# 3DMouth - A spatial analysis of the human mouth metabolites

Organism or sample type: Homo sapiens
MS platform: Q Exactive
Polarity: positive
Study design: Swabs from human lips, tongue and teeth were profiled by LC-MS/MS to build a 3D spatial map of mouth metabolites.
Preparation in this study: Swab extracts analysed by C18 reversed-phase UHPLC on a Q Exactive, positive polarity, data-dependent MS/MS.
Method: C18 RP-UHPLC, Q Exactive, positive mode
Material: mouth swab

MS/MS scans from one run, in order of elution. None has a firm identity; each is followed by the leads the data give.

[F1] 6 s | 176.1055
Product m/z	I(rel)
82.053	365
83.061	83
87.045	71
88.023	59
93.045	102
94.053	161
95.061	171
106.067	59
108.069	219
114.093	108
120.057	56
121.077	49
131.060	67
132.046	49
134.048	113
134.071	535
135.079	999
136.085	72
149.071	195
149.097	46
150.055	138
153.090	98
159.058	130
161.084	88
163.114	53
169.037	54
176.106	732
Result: Ion formula probably C11H14NO+. A better scan would help confirm this.

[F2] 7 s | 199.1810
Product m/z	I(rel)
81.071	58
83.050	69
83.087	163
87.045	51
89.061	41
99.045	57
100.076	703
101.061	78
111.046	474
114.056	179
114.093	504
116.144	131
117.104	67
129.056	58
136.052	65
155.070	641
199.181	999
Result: Ion formula probably C11H23N2O+. A better scan would help confirm this. (p = 0.71).
Peak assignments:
- 81.071 = C6H9+
- 83.050 = C5H7O+
- 83.087 = C6H11+
- 100.076 = C5H10NO+ loss of C6H13N
- 114.093 = C6H12NO+ loss of C5H11N
- 116.144 = C7H18N+ loss of C4H5NO
- 117.104 = C5H13N2O+ loss of C6H10
- 199.181 = C11H23N2O+ (precursor)

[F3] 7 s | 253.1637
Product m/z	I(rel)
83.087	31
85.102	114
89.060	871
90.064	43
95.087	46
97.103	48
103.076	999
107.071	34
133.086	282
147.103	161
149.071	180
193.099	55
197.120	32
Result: [M+H]+ of C11H24O6, probably 2,5,8,11,14-Pentaoxahexadecan-16-ol, COCCOCCOCCOCCOCCO. Class: Organooxygen compounds. (p = 0.86).
Candidates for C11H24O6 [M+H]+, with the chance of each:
- 2,5,8,11,14-Pentaoxahexadecan-16-ol, COCCOCCOCCOCCOCCO: 86%
- something else: 14%
Peak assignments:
- 85.102 = C6H13+
- 89.060 = C4H9O2+
- 95.087 = C7H11+
- 97.103 = C7H13+
- 103.076 = C5H11O2+
- 147.103 = C7H15O3+

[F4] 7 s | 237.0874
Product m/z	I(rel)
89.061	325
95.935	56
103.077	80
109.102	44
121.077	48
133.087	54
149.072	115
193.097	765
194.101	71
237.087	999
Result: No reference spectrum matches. Candidate ion formulas, none certain: C11H13N2O4+ (84% of fragment height). If right, neutral C11H12N2O4, [M+H]+. Assuming C11H13N2O4+: peaks explained: 193.097 C10H13N2O2+, 149.072 C8H9N2O+, 121.077 C7H9N2+, 109.102 C8H13+, 89.061 C4H9O2+. Neutral losses: CO2 to 193.097.

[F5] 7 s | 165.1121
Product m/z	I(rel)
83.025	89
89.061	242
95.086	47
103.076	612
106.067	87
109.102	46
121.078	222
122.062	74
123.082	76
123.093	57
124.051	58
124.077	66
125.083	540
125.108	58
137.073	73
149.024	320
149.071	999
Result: Ion formula C7H17O4+; adduct and structure open. Much of the strong signal is not assigned to this ion.

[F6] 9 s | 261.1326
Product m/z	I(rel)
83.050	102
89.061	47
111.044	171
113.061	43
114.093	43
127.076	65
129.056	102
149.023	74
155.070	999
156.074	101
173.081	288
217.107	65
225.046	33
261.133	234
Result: Reads as magnesium adduct ion (MgC12H19N3O2+). (p = 0.65)

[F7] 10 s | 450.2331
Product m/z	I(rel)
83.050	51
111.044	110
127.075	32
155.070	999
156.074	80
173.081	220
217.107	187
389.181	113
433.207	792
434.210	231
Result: [M+NH4]+ of C20H32O10, probably 1,4,7,14,17,20-hexaoxacyclohexacosane-8,13,21,26-tetrone, O=C1CCCCC(=O)OCCOCCOC(=O)CCCCC(=O)OCCOCCO1. Class: Carboxylic acids and derivatives. (p = 0.74).
Candidates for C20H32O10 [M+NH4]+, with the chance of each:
- 1,4,7,14,17,20-hexaoxacyclohexacosane-8,13,21,26-tetrone, O=C1CCCCC(=O)OCCOCCOC(=O)CCCCC(=O)OCCOCCO1: 74%
- something else: 26%
Peak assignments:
- 83.050 = C5H7O+
- 111.044 = C6H7O2+
- 217.107 = C10H17O5+
- 389.181 = C18H29O9+ loss of C2H7NO
- 433.207 = C20H33O10+ loss of NH3

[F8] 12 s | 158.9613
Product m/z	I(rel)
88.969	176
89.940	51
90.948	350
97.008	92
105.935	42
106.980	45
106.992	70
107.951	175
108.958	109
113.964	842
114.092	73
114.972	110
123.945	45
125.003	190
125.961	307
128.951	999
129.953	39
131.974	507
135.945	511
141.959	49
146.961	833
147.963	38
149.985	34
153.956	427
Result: Likely inorganic or metal-containing ion. (p = 0.80)

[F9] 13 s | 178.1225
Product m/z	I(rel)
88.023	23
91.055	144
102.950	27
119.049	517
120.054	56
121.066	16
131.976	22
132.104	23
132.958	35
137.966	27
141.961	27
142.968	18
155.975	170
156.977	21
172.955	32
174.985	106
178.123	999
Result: Ion formula C11H16NO+; adduct and structure open. A better scan would help confirm this. (p = 0.98).
Peak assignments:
- 91.055 = C7H7+ loss of C4H9NO
- 119.049 = C8H7O+ loss of C3H9N
- 178.123 = C11H16NO+ (precursor)

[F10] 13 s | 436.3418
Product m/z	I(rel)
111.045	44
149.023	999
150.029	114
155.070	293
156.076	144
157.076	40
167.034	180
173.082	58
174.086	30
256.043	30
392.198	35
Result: C26H46NO4+; most likely C26H42O4 as [M+NH4]+. No structure assigned. Class: Benzene and substituted derivatives. A better scan would help confirm this. (p = 0.78).
Candidates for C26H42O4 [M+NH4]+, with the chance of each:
- Dinonyl phthalate, CCCCCCCCCOC(=O)c1ccccc1C(=O)OCCCCCCCCC: 7%
- dinonan-2-yl benzene-1,3-dicarboxylate, CCCCCCCC(C)OC(=O)c1cccc(C(=O)OC(C)CCCCCCC)c1: 3%
- something else: 90%
Peak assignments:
- 111.045 = C6H7O2+
- 149.023 = C8H5O3+
- 167.034 = C8H7O4+

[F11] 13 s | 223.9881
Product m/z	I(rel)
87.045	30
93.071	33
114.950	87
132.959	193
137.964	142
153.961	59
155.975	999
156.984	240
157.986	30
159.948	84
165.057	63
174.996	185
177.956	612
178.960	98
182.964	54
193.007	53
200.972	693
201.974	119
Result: Likely inorganic or metal-containing ion. (p = 0.80)

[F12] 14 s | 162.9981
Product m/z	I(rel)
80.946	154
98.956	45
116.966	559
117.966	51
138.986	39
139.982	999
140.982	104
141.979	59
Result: Likely inorganic or metal-containing ion. (p = 0.80)

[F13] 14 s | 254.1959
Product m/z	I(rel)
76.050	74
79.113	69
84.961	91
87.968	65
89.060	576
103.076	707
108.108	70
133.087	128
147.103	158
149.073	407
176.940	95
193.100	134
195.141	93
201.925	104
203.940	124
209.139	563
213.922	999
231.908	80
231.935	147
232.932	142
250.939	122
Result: Ion formula probably C11H28NO5+. Much of the strong signal is not assigned to this ion.

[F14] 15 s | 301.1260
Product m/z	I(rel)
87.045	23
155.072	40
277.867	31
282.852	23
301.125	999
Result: Ion formula probably C12H22NaO7+. A better scan would help confirm this. (p = 0.77).
Peak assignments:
- 87.045 = C4H7O2+
- 301.125 = C12H22NaO7+ (precursor)

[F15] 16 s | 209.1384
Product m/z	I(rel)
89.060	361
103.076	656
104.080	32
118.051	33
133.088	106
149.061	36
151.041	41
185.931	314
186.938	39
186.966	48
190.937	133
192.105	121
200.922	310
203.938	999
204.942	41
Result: Ion formula C9H21O5+; adduct and structure open. Much of the strong signal is not assigned to this ion.

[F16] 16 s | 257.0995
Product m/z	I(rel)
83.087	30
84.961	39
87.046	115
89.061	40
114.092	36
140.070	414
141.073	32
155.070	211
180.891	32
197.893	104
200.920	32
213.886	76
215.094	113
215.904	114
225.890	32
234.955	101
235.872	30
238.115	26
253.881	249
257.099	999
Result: Ion formula C10H18NaO6+; adduct and structure open. This ion alone may not settle the call.

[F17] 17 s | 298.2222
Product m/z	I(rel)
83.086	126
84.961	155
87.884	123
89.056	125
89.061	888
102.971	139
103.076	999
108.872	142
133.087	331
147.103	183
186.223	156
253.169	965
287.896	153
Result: C13H32NO6+; most likely C13H28O6 as [M+NH4]+. No structure assigned. A better scan would help confirm this. (p = 0.79).
Peak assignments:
- 83.086 = C6H11+
- 89.061 = C4H9O2+
- 103.076 = C5H11O2+
- 147.103 = C7H15O3+
- 186.223 = C12H28N+

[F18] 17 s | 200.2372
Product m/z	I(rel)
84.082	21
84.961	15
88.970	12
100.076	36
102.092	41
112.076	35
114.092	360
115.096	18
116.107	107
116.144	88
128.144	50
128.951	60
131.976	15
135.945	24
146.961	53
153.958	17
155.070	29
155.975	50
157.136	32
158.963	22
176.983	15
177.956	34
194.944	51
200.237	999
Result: Ion formula probably C13H30N+.

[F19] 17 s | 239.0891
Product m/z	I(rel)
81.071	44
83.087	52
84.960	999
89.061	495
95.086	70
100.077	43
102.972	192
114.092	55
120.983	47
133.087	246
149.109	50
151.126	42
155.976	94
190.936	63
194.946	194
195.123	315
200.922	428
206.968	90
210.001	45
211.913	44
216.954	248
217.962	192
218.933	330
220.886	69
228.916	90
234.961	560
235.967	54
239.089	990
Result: Likely inorganic or metal-containing ion. A better scan would help confirm this. (p = 0.78)
